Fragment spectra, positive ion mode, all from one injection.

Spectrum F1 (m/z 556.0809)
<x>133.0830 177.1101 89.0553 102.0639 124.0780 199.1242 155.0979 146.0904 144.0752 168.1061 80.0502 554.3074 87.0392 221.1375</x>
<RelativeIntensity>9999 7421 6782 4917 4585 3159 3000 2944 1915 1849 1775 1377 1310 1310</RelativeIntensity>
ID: Low-mass fragments fit 146.0904 C5H12N3O2+, 80.0502 C5H6N+. No formula scored well. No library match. Retention 3.3 min.

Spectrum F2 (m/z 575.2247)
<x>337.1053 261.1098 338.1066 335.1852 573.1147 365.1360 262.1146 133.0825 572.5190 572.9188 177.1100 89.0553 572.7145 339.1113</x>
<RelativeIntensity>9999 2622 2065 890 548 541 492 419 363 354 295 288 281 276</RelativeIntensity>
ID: Ion formula probably C31H36NaO9+. Confidence 0.60. Retention 3.3 min.
Peak assignments: 335.1852 C19H27O5+

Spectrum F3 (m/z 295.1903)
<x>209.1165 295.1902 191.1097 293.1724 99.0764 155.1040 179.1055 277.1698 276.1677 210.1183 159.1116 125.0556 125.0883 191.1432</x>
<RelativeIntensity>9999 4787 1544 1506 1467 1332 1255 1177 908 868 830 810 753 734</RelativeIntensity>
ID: Ion formula probably C17H27O4+. Confidence 0.59. Retention 3.3 min.
Peak assignments: 179.1055 C11H15O2+ | 191.1432 C13H19O+ | 209.1165 C12H17O3+ (loss of C5H10O) | 295.1902 precursor

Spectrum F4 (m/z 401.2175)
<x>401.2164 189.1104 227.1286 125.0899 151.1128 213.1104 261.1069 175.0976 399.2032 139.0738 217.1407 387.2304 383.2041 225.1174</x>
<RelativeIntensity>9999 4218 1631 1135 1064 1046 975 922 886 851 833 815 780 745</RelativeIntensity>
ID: Ion formula probably C20H33O8+. This ion alone may not settle the call. Retention 3.3 min.

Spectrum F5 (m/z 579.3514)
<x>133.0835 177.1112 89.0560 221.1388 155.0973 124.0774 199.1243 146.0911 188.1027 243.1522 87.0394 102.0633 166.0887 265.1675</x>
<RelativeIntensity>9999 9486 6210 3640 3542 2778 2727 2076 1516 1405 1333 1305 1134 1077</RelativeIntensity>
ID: Ion formula probably C32H51O9+. This ion alone may not settle the call. Some main peaks are unassigned, so the spectrum may be mixed. Retention 3.2 min.

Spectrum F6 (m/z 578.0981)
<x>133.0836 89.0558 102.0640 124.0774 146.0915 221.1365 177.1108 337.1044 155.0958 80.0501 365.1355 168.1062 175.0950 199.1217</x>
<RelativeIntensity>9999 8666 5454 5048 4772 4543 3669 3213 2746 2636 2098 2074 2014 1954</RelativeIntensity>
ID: Low-mass fragments fit 102.0640 C3H8N3O+, 80.0501 C5H6N+. No formula scored well. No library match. Retention 3.3 min.

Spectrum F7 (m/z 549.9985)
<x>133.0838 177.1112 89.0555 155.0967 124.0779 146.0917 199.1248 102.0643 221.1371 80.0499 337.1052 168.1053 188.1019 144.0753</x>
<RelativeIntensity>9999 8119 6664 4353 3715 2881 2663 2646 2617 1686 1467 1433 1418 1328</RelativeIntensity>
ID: Low-mass fragments fit 102.0643 C3H8N3O+, 80.0499 C5H6N+. No formula scored well. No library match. Retention 3.1 min.

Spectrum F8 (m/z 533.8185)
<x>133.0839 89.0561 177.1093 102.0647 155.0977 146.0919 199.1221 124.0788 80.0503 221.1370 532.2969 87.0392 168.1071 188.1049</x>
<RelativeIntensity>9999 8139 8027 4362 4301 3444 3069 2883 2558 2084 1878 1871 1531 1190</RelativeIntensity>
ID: Low-mass fragments fit 80.0503 C5H6N+. No formula scored well. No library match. Retention 3.2 min.

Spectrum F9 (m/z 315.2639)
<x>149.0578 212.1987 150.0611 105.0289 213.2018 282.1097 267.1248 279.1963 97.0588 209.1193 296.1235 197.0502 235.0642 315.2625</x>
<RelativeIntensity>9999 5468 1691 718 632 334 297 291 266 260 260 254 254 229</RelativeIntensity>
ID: The ion is C17H35N2O3+. A better scan would help confirm this. Confidence 0.97. Retention 3.3 min.
Ranked candidates for C17H34N2O3 [M+H]+: 2-[3-(decanoylamino)propyl-dimethylazaniumyl]acetate, CCCCCCCCCC(=O)NCCC[N+](C)(C)CC(=O)[O-] (0.48) | other (0.52)
Peak assignments: 105.0289 C2H5N2O3+ | 149.0578 C9H9O2+ | 212.1987 C13H26NO+ | 315.2625 precursor

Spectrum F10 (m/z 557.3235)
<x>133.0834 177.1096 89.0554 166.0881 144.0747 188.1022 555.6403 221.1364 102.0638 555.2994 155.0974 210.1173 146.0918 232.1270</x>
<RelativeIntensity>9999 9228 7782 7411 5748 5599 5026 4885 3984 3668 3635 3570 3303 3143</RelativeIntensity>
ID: The ion is C28H49N2O7S+. This ion alone may not settle the call. Retention 3.1 min.

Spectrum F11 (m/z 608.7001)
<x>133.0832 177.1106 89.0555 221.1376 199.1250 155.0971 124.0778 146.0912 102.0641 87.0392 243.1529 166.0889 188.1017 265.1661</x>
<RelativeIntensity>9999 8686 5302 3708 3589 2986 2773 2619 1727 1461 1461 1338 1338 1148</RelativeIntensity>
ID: Low-mass fragments fit 102.0641 C3H8N3O+. No formula scored well. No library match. Retention 3.2 min.

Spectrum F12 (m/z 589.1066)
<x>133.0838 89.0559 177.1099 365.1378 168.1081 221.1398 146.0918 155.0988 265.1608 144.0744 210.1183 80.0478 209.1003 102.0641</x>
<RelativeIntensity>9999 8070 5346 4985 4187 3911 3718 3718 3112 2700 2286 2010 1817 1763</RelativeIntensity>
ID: Low-mass fragments fit 144.0744 C5H10N3O2+, 102.0641 C3H8N3O+. No formula scored well. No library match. Retention 3.3 min.

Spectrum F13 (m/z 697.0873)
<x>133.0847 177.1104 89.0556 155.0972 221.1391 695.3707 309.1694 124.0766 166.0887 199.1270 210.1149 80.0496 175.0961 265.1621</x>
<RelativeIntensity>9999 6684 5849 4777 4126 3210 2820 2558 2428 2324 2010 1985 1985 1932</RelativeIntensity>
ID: Low-mass fragments fit 124.0766 C7H10NO+, 80.0496 C5H6N+. No formula scored well. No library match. Retention 3.2 min.

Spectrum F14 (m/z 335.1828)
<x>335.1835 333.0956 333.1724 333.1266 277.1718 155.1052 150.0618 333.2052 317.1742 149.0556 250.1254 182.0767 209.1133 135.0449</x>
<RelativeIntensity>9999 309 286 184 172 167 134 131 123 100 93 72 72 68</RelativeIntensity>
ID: Ion formula probably C17H28NaO5+. This ion alone may not settle the call. Retention 3.2 min.

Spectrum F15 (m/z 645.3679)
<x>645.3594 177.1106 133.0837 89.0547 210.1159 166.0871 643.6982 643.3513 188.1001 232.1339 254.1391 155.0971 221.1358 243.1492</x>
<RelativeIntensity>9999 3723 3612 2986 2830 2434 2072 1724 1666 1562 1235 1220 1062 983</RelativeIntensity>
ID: No formula scored well. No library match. Retention 3.2 min.

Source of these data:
Source: Homo sapiens
Acquired on: maXis
This injection: clinical group: healthy; material: skin
Title: DrugMetabolism
Repository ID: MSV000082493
